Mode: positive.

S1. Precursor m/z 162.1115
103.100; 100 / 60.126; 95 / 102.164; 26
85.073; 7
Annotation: Ion formula probably C7H16NO3+. A better scan would help confirm this. Much of the strong signal is not assigned to this ion. Elutes at 114 s.

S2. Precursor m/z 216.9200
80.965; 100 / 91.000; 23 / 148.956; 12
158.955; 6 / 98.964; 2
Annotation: Likely inorganic or metal-containing ion. A better scan would help confirm this. Elutes at 108 s.

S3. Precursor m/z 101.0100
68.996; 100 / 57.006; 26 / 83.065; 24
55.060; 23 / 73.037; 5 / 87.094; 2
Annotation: Likely inorganic or metal-containing ion. A better scan would help confirm this. Elutes at 89 s.

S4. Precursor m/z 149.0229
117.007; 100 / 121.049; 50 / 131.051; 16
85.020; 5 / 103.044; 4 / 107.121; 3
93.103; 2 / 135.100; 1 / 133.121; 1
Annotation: Ion formula probably C8H5O3+. A better scan would help confirm this. Much of the strong signal is not assigned to this ion. Elutes at 87 s.

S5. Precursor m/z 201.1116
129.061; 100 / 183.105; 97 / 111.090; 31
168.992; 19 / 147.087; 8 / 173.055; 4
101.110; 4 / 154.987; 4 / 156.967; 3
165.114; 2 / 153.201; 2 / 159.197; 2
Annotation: Ion formula probably C10H17O4+. A better scan would help confirm this. Much of the strong signal is not assigned to this ion. Elutes at 31 s.

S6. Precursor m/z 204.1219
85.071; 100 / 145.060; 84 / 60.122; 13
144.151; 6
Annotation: Ion formula probably C9H18NO4+. A better scan would help confirm this. Much of the strong signal is not assigned to this ion. Elutes at 119 s.

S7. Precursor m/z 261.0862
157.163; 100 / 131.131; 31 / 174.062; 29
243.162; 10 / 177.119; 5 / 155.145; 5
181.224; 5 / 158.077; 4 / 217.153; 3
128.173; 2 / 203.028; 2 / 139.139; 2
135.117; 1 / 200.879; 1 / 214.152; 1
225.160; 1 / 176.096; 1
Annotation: The ion is C8H18N2NaO4S+. A better scan would help confirm this. Much of the strong signal is not assigned to this ion. Elutes at 109 s.

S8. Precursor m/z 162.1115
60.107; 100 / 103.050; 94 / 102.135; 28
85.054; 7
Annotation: Ion formula probably C7H16NO3+. A better scan would help confirm this. Much of the strong signal is not assigned to this ion. Elutes at 112 s.

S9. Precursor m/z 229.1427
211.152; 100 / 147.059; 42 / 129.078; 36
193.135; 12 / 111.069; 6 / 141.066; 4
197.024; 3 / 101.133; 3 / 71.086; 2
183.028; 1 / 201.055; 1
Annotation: Ion formula probably C12H21O4+. A better scan would help confirm this. Much of the strong signal is not assigned to this ion. Elutes at 71 s.

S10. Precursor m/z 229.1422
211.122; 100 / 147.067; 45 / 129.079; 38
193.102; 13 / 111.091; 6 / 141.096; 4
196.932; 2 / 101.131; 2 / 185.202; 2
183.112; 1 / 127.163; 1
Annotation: The ion is C12H21O4+. A better scan would help confirm this. Much of the strong signal is not assigned to this ion. Elutes at 7 s.

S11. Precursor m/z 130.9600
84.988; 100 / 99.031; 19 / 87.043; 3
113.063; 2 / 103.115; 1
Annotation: Likely inorganic or metal-containing ion. A better scan would help confirm this. Elutes at 93 s.

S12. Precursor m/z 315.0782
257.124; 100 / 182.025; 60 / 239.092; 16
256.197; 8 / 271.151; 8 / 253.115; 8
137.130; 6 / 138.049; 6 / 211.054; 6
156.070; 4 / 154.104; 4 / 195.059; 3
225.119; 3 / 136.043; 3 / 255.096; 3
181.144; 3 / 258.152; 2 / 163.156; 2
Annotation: Ion formula probably C10H16N2NaO8+. A better scan would help confirm this. Much of the strong signal is not assigned to this ion. Elutes at 124 s.

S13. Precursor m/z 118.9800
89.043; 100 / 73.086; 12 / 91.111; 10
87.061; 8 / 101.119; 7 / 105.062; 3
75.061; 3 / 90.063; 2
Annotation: Likely inorganic or metal-containing ion. A better scan would help confirm this. Elutes at 28 s.

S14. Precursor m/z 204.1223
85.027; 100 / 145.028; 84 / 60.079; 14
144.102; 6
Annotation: Ion formula probably C9H18NO4+. A better scan would help confirm this. Elutes at 138 s.
Peak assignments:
  144.102: C7H14NO2+ (loss of C2H4O2)
  85.027: C4H5O2+
  60.079: C3H10N+

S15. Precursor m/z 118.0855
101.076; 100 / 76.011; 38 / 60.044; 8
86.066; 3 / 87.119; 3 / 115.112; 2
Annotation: Ion formula probably C5H12NO2+. A better scan would help confirm this. Much of the strong signal is not assigned to this ion. Elutes at 114 s.

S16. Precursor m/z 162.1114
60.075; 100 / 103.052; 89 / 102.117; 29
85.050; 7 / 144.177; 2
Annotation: Ion formula probably C7H16NO3+. A better scan would help confirm this. Much of the strong signal is not assigned to this ion. Elutes at 128 s.

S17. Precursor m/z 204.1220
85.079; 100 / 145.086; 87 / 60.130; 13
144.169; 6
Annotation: The ion is C9H18NO4+. A better scan would help confirm this. Much of the strong signal is not assigned to this ion. Elutes at 118 s.

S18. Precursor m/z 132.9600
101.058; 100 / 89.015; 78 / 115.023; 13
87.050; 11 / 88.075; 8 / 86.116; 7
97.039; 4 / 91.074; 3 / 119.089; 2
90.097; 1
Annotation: Likely inorganic or metal-containing ion. A better scan would help confirm this. Elutes at 85 s.

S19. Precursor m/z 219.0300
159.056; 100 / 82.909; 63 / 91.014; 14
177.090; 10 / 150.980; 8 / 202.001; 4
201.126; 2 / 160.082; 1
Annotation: Likely inorganic or metal-containing ion. A better scan would help confirm this. Elutes at 106 s.

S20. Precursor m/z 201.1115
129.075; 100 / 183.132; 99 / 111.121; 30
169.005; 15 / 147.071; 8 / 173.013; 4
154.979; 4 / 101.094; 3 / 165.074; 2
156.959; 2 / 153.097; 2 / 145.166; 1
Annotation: Ion formula probably C10H17O4+. A better scan would help confirm this. Much of the strong signal is not assigned to this ion. Elutes at 77 s.

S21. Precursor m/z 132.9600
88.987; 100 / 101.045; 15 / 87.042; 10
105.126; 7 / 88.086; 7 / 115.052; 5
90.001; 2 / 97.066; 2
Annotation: Likely inorganic or metal-containing ion. A better scan would help confirm this. Elutes at 29 s.

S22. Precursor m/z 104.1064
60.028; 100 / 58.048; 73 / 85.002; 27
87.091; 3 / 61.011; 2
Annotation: Ion formula probably C5H14NO+. A better scan would help confirm this. Much of the strong signal is not assigned to this ion. Elutes at 113 s.

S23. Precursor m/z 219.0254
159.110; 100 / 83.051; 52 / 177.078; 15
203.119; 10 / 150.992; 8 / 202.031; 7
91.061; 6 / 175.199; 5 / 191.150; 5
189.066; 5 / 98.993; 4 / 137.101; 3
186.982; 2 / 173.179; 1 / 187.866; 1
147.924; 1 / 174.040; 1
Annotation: Likely inorganic or metal-containing ion. A better scan would help confirm this. Elutes at 124 s.

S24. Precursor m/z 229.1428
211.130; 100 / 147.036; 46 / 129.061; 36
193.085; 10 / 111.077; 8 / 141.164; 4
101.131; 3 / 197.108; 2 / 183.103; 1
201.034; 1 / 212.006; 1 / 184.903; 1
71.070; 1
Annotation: Ion formula probably C12H21O4+. A better scan would help confirm this. Elutes at 31 s.

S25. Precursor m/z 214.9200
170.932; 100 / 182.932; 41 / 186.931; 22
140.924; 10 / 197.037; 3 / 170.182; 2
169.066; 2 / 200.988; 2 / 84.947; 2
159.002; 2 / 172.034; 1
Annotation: Likely inorganic or metal-containing ion. A better scan would help confirm this. Elutes at 93 s.

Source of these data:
Sample origin: Homo sapiens
MS platform: LTQ Orbitrap Velos (Thermo Scientific)
Run details: material: maternal plasma
Project: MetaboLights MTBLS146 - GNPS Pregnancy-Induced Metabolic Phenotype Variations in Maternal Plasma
Keywords: Homo sapiens
